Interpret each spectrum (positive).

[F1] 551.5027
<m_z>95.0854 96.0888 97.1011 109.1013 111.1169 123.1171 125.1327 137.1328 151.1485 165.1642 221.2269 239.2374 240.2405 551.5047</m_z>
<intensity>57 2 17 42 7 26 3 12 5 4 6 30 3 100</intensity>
<annotation>"C7H11+" "" "C7H13+" "C8H13+" "C8H15+" "C9H15+" "C9H17+" "C10H17+" "C11H19+" "C12H21+" "C16H29+" "C16H31O+" "" "C35H67O4+ (precursor)"</annotation>
Assignment: The ion is C35H67O4+. Class: Glycerolipids. tR 1399 s.

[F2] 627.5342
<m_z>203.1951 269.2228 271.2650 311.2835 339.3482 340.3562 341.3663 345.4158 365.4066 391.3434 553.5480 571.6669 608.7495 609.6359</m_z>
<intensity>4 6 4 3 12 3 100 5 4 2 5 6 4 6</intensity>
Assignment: The ion is C41H71O4+. This scan alone may not settle the call. Much of the strong signal is not assigned to this ion. tR 1384 s.

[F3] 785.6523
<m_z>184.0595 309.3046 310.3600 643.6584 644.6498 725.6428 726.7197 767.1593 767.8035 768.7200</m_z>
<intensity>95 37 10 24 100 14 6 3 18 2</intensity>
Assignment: A weak lead: SM 40:2;O2, C45H89N2O6P, [M+H]+. tR 1371 s.

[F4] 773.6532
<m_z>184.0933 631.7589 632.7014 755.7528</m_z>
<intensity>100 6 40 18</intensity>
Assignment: Tentative composition C44H90N2O6P+. tR 1370 s.

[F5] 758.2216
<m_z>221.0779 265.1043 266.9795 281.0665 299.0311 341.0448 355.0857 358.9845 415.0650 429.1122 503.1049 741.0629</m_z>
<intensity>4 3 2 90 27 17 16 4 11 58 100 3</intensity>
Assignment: Reads as siloxane background ion. This scan alone may not settle the call. tR 1373 s.

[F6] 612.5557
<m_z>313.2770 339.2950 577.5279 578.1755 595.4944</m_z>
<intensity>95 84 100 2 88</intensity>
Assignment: The ion is C37H74NO5+. This scan alone may not settle the call. tR 1403 s.

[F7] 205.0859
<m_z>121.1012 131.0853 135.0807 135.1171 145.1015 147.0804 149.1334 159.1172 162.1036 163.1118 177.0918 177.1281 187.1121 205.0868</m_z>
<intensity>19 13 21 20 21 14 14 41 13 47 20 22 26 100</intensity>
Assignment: Tentative composition C12H13O3+. This scan alone may not settle the call. tR 1377 s.

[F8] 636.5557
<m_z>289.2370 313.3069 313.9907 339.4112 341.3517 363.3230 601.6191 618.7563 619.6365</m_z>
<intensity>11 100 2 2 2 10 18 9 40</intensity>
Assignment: Tentative composition C39H74NO5+. This scan alone may not settle the call. Much of the strong signal is not assigned to this ion. tR 1389 s.

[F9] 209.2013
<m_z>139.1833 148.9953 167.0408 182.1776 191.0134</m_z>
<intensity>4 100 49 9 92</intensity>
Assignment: Reads as siloxane background ion. This scan alone may not settle the call. tR 1387 s.

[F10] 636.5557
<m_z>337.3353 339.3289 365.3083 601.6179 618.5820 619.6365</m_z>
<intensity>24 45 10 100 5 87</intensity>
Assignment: Reads as inorganic or metal-containing ion. tR 1365 s.

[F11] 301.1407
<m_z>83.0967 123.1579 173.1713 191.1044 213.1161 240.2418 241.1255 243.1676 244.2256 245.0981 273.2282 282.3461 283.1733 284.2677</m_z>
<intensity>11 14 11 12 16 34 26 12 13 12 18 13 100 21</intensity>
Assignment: The ion is C16H22NaO4+. Another ion of the same compound would help confirm this. Much of the strong signal is not assigned to this ion. tR 1371 s.

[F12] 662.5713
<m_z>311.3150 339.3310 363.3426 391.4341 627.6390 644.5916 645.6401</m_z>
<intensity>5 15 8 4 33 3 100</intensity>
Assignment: Tentative composition C41H76NO5+. Much of the strong signal is not assigned to this ion. tR 1379 s.

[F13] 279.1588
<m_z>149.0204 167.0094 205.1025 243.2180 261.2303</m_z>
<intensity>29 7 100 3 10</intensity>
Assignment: The ion is C16H23O4+. This scan alone may not settle the call. tR 1365 s.

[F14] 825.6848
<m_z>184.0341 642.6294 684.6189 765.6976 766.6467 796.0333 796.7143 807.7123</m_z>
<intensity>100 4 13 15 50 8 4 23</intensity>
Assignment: Tentative composition C48H94N2O6P+. This scan alone may not settle the call. Much of the strong signal is not assigned to this ion. tR 1381 s.

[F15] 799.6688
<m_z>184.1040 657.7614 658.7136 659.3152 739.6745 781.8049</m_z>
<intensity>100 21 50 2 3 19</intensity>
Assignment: Tentative composition C46H92N2O6P+. This scan alone may not settle the call. Much of the strong signal is not assigned to this ion. tR 1383 s.

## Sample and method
Organism or sample type: Homo sapiens
MS platform: LTQ Orbitrap Velos
Study design: Human hepatocarcinoma cells (Huh7) were infected with Ebola virus or mock-treated and sampled over a 0-72 h time course for lipidomics. The design compares infected cells with time-matched mock controls.
This injection: material: hepatocarcinoma cell line cells; extract: chloroform/methanol lipid phase (MPLEx); treatment: Ebola virus infection; method: lipidomics LC-MS/MS positive mode, LTQ Orbitrap Velos; time: 24 h
Study: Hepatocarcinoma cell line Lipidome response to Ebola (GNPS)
